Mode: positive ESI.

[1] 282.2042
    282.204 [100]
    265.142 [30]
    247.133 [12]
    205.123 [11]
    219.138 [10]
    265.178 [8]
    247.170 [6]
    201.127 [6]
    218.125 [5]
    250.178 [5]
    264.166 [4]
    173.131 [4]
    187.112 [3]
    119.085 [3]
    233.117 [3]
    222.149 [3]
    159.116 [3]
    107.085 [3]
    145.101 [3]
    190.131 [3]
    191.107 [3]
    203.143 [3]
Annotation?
Tentative composition C14H29NNaO3+. Another ion of the same compound would help confirm this. Elutes at 8.4 min.

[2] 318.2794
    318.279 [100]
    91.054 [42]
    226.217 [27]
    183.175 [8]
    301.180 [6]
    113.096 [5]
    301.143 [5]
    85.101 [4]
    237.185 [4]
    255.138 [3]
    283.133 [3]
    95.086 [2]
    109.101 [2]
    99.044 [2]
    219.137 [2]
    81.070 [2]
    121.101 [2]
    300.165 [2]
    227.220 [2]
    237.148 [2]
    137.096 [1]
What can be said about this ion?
Ion C21H36NO+, likely [M]+ of C21H36NO; structure open. Estimated probability 0.82. Elutes at 8.0 min.
Structure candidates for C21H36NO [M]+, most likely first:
- CCCCCCC(=O)CCCCC[N+](C)(C)Cc1ccccc1 (in silico) 18%
- none of these 82%
Peaks:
- 81.070 = C6H9+
- 85.101 = C6H13+
- 91.054 = C7H7+
- 95.086 = C7H11+
- 109.101 = C8H13+
- 113.096 = C7H13O+
- 183.175 = C12H23O+ (C9H13N lost)
- 226.217 = C14H28NO+ (C7H8 lost)
- 318.279 = C21H36NO+ precursor

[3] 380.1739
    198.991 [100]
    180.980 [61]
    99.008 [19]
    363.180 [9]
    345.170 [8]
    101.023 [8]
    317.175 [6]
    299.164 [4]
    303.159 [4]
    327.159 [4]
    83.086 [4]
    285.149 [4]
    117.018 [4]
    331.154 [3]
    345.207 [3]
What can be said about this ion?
Tentatively Dicyclohexyl sulfosuccinate, O=C(CC(C(=O)OC1CCCCC1)S(=O)(=O)O)OC1CCCCC1 (C16H26O7S, [M+NH4]+). Estimated probability 0.62. Elutes at 8.5 min.
Structure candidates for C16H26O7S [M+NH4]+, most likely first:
- Dicyclohexyl sulfosuccinate, O=C(CC(C(=O)OC1CCCCC1)S(=O)(=O)O)OC1CCCCC1 62%
- none of these 38%
Peaks:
- 99.008 = C4H3O3+
- 101.023 = C4H5O3+
- 180.980 = C4H5O6S+ (C12H25NO lost)
- 198.991 = C4H7O7S+ (C12H23N lost)

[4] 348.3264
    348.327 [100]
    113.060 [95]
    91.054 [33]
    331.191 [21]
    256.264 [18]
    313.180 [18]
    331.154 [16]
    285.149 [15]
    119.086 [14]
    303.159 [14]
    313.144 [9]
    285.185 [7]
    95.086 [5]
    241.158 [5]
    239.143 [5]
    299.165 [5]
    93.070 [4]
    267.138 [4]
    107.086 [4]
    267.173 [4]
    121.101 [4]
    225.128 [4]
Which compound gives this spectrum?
Fragments with one fitting formula: 119.086 C9H11+, 113.060 C6H9O2+, 95.086 C7H11+, 91.054 C7H7+. Often a marker: 91.054 (benzyl or tropylium); isomers are possible. No confident formula. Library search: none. Elutes at 8.6 min.

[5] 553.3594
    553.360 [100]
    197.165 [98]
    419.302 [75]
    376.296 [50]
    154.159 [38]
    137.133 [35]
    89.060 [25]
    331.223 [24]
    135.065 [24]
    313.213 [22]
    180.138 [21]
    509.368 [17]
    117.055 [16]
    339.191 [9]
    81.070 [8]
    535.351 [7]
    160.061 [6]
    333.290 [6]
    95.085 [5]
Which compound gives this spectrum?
Ranked ion formulas (unconfirmed): C28H49N4O7+ 0.70. The first would be C28H48N4O7 as [M+H]+. If C28H49N4O7+: assigned ions: 535.351 C28H47N4O6+, 376.296 C22H38N3O2+, 339.191 C17H27N2O5+, 333.290 C21H37N2O+, 331.223 C16H31N2O5+, 313.213 C16H29N2O4+, 197.165 C11H21N2O+, 180.138 C11H18NO+, 160.061 C6H10NO4+, 154.159 C10H20N+, 137.133 C10H17+, 135.065 C5H11O4+, 117.055 C5H9O3+, 95.085 C7H11+, 81.070 C6H9+. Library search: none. Elutes at 9.1 min.

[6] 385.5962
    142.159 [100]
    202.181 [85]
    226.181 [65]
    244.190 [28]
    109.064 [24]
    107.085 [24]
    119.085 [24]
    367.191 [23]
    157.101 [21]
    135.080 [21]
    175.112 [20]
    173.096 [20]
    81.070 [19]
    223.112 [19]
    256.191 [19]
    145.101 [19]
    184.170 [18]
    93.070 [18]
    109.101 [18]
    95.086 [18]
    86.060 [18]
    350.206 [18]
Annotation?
Fragments with one fitting formula: 157.101 C12H13+, 145.101 C11H13+, 142.159 C9H20N+, 119.085 C9H11+, 109.101 C8H13+, 109.064 C7H9O+, 107.085 C8H11+, 95.086 C7H11+, 93.070 C7H9+, 86.060 C4H8NO+, 81.070 C6H9+. No confident formula. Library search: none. Elutes at 8.8 min.

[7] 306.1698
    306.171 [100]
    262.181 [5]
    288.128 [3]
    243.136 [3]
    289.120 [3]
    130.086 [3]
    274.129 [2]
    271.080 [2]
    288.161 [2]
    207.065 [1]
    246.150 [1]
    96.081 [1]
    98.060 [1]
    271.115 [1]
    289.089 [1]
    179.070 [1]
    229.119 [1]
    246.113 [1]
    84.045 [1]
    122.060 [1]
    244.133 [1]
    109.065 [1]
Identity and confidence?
Tentative composition C17H24NO4+. Estimated probability 0.80. Elutes at 1.5 min.
Peaks:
- 84.045 = C4H6NO+
- 96.081 = C6H10N+
- 98.060 = C5H8NO+
- 109.065 = C7H9O+ (C10H15NO3 lost)
- 122.060 = C7H8NO+ (C10H16O3 lost)
- 130.086 = C6H12NO2+ (C11H12O2 lost)
- 179.070 = C10H11O3+ (C7H13NO lost)
- 207.065 = C11H11O4+ (C6H13N lost)
- 244.133 = C15H18NO2+ (C2H6O2 lost)
- 246.113 = C14H16NO3+ (C3H8O lost)
- 246.150 = C15H20NO2+ (C2H4O2 lost)
- 262.181 = C16H24NO2+ (CO2 lost)
- 306.171 = C17H24NO4+ precursor

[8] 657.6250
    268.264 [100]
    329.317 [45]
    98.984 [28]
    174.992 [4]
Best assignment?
Ion C38H81N4O4+, likely [2M+H]+ of C19H40N2O2; structure open. Likely class: Fatty Acyls. Another ion of the same compound would help confirm this. Estimated probability 0.77. Elutes at 9.3 min.
Peaks:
- 268.264 = C17H34NO+
- 329.317 = C19H41N2O2+

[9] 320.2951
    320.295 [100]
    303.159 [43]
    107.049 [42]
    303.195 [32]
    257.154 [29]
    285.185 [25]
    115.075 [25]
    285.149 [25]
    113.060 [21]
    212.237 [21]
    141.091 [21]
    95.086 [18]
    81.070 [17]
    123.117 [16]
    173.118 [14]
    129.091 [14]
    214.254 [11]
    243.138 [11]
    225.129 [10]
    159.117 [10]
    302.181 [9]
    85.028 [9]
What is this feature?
Tentative composition C21H38NO+. May be an in-source fragment. Much of the strong signal is not assigned to this ion. Elutes at 9.4 min.

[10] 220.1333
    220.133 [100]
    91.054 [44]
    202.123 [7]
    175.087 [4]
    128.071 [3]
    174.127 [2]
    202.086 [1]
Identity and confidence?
[M+H]+ of C13H17NO2; a weak lead is 1-benzylpiperidine-3-carboxylic acid, O=C(O)C1CCCN(Cc2ccccc2)C1 or something close to it. Estimated probability 0.50. Elutes at 2.5 min.
Structure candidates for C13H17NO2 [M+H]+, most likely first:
- 1-benzylpiperidine-3-carboxylic acid, O=C(O)C1CCCN(Cc2ccccc2)C1 39%
- none of these 61%
Peaks:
- 91.054 = C7H7+ (C6H11NO2 lost)
- 128.071 = C6H10NO2+ (C7H8 lost)
- 174.127 = C12H16N+ (CH2O2 lost)
- 202.123 = C13H16NO+ (H2O lost)
- 220.133 = C13H18NO2+ precursor

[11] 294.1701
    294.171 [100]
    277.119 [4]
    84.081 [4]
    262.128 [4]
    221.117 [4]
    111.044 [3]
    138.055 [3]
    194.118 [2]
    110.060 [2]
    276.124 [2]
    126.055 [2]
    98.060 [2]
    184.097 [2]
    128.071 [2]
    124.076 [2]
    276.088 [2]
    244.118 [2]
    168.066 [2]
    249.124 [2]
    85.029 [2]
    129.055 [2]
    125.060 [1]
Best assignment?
Tentative composition C16H24NO4+. Estimated probability 0.80. Elutes at 1.1 min.
Peaks:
- 84.081 = C5H10N+
- 85.029 = C4H5O2+
- 98.060 = C5H8NO+ (C11H16O3 lost)
- 110.060 = C6H8NO+ (C10H16O3 lost)
- 111.044 = C6H7O2+ (C10H17NO2 lost)
- 124.076 = C7H10NO+ (C9H14O3 lost)
- 125.060 = C7H9O2+ (C9H15NO2 lost)
- 126.055 = C6H8NO2+ (C10H16O2 lost)
- 128.071 = C6H10NO2+ (C10H14O2 lost)
- 129.055 = C6H9O3+ (C10H15NO lost)
- 138.055 = C7H8NO2+ (C9H16O2 lost)
- 168.066 = C8H10NO3+ (C8H14O lost)
- 184.097 = C9H14NO3+ (C7H10O lost)
- 194.118 = C11H16NO2+ (C5H8O2 lost)
- 221.117 = C13H17O3+ (C3H7NO lost)
- 294.171 = C16H24NO4+ precursor

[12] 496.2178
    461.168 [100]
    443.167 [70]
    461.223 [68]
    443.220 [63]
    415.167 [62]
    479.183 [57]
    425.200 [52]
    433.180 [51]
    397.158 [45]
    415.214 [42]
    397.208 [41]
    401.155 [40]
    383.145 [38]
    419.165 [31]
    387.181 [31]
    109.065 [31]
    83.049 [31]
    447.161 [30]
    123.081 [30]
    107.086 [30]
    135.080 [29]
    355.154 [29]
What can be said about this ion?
Ion C24H34NO10+, likely [M+NH4]+ of C24H30O10; structure open. Elutes at 6.4 min.

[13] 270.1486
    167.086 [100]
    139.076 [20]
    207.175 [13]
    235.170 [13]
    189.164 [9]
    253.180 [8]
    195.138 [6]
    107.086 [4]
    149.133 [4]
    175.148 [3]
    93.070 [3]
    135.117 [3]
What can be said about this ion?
Tentative composition C17H20NO2+. Estimated probability 0.68. Elutes at 8.8 min.
Peaks:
- 139.076 = C8H11O2+ (C9H9N lost)
- 167.086 = C13H11+ (C4H9NO2 lost)

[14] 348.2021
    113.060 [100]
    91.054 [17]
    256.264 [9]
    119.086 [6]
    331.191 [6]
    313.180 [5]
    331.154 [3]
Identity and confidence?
Fragments with one fitting formula: 119.086 C9H11+, 113.060 C6H9O2+, 91.054 C7H7+. Often a marker: 91.054 (benzyl or tropylium); isomers are possible. Ranked ion formulas (unconfirmed): C16H30NO7+ 0.37. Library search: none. Elutes at 8.6 min.

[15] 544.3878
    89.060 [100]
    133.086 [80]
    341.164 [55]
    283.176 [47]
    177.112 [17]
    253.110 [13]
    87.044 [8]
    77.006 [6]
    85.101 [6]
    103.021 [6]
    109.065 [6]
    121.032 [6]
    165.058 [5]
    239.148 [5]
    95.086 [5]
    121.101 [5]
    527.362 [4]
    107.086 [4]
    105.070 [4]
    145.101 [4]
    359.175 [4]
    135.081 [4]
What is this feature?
Fragments with one fitting formula: 133.086 C6H13O3+, 109.065 C7H9O+, 95.086 C7H11+, 89.060 C4H9O2+, 87.044 C4H7O2+, 85.101 C6H13+. Often a marker: 133.086 (polyethylene glycol unit), 89.060 (polyethylene glycol unit); isomers are possible. No confident formula. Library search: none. Elutes at 9.2 min.

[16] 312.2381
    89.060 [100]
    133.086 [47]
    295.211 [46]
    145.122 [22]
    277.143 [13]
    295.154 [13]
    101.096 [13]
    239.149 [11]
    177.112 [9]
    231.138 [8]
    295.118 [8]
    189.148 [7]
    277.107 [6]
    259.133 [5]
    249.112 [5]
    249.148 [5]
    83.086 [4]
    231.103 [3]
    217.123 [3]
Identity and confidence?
Tentatively 2-[2-[2-[2-(2-butoxyethoxy)ethoxy]ethoxy]ethoxy]ethanol, CCCCOCCOCCOCCOCCOCCO (C14H30O6, [M+NH4]+). Estimated probability 0.63. Elutes at 5.8 min.
Structure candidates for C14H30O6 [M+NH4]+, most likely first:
- 2-[2-[2-[2-(2-butoxyethoxy)ethoxy]ethoxy]ethoxy]ethanol, CCCCOCCOCCOCCOCCOCCO 63%
- none of these 37%
Peaks:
- 83.086 = C6H11+
- 89.060 = C4H9O2+
- 101.096 = C6H13O+
- 133.086 = C6H13O3+ (C8H21NO3 lost)
- 145.122 = C8H17O2+ (C6H17NO4 lost)
- 239.149 = C10H23O6+ (C4H11N lost)
- 295.211 = C14H31O6+ (NH3 lost)

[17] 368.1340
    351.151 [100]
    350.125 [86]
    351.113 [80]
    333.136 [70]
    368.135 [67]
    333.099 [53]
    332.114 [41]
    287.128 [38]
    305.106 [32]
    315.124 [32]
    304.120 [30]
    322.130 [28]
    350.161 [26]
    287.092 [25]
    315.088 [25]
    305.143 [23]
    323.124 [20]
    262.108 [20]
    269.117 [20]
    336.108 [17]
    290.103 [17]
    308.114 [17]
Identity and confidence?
Tentative composition C17H22NO8+. Elutes at 3.0 min.

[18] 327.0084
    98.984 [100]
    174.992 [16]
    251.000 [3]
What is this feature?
Tentative composition C9H19Cl3O4P+. Estimated probability 0.80. Elutes at 9.5 min.
Structure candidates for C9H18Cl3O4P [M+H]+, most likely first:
- Tris(2-chloropropyl) phosphate, CC(Cl)COP(=O)(OCC(C)Cl)OCC(C)Cl 38%
- Tris(1-chloro-2-propyl)phosphate, CC(CCl)OP(=O)(OC(C)CCl)OC(C)CCl 17%
- bis(1-chloropropan-2-yl) 2-chloropropyl phosphate, CC(Cl)COP(=O)(OC(C)CCl)OC(C)CCl 6%
- 1-chloropropan-2-yl bis(2-chloropropyl) phosphate, CC(Cl)COP(=O)(OCC(C)Cl)OC(C)CCl 4%
- Tris(3-chloropropyl) phosphate, O=P(OCCCCl)(OCCCCl)OCCCCl 4%
- none of these 31%

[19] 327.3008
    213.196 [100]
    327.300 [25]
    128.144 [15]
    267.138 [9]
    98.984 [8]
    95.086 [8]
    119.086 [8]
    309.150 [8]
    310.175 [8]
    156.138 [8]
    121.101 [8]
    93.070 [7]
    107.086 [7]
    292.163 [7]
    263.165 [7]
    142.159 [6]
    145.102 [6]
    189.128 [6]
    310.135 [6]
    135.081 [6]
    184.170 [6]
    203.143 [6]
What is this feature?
Tentative composition C19H39N2O2+. Estimated probability 0.57. Elutes at 8.0 min.
Peaks:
- 93.070 = C7H9+
- 95.086 = C7H11+
- 107.086 = C8H11+
- 119.086 = C9H11+
- 121.101 = C9H13+
- 128.144 = C8H18N+ (C11H21NO2 lost)
- 135.081 = C9H11O+ (C10H28N2O lost)
- 142.159 = C9H20N+ (C10H19NO2 lost)
- 145.102 = C11H13+ (C8H26N2O2 lost)
- 156.138 = C9H18NO+ (C10H21NO lost)
- 184.170 = C11H22NO+ (C8H17NO lost)
- 213.196 = C12H25N2O+ (C7H14O lost)
- 327.300 = C19H39N2O2+ precursor

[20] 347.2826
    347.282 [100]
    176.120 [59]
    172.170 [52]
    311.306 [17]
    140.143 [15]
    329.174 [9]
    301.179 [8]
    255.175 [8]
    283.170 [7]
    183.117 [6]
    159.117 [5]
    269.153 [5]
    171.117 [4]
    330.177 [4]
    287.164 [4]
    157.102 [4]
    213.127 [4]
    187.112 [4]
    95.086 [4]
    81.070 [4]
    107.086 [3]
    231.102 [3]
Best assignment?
Neutral losses: HCl to 311.306. Fragments with one fitting formula: 172.170 C10H22NO+, 140.143 C9H18N+, 107.086 C8H11+, 95.086 C7H11+, 81.070 C6H9+. No confident formula. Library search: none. Elutes at 8.9 min.

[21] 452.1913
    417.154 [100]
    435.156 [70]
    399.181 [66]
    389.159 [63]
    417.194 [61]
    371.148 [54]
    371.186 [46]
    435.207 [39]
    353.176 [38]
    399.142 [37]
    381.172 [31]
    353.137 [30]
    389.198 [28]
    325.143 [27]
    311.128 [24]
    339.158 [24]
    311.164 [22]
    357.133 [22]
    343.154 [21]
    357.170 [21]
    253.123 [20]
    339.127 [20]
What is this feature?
Tentative composition C22H30NO9+. Another ion of the same compound would help confirm this. Elutes at 5.8 min.

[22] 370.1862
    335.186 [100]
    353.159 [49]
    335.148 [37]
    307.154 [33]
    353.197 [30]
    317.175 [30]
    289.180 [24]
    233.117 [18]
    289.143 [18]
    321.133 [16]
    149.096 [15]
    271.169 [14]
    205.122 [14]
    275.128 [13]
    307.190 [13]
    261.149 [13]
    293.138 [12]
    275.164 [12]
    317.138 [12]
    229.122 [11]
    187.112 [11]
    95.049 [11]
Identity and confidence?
Ion C18H28NO7+, likely [M+NH4]+ of C18H24O7; structure open. Estimated probability 0.97. Elutes at 7.4 min.
Peaks:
- 95.049 = C6H7O+
- 149.096 = C10H13O+
- 187.112 = C13H15O+ (C5H13NO6 lost)
- 205.122 = C13H17O2+ (C5H11NO5 lost)
- 229.122 = C15H17O2+ (C3H11NO5 lost)
- 233.117 = C14H17O3+ (C4H11NO4 lost)
- 261.149 = C16H21O3+ (C2H7NO4 lost)
- 275.128 = C16H19O4+ (C2H9NO3 lost)
- 275.164 = C17H23O3+ (CH5NO4 lost)
- 289.143 = C17H21O4+ (CH7NO3 lost)
- 293.138 = C16H21O5+ (C2H7NO2 lost)
- 307.154 = C17H23O5+ (CH5NO2 lost)
- 317.138 = C18H21O5+ (2 H2O + NH3 lost)
- 321.133 = C17H21O6+ (CH7NO lost)
- 335.148 = C18H23O6+ (H2O + NH3 lost)
- 353.159 = C18H25O7+ (NH3 lost)

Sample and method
Source given for the study: Ocean Environmental Samples
Acquired on: Q Exactive
Study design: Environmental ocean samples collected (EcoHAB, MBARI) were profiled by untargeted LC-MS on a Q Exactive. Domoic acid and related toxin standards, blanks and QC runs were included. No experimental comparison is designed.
Sample: method: Q Exactive
Data set: 220420 EcoHABMBARI0421 EnvMetabOrbi
MassIVE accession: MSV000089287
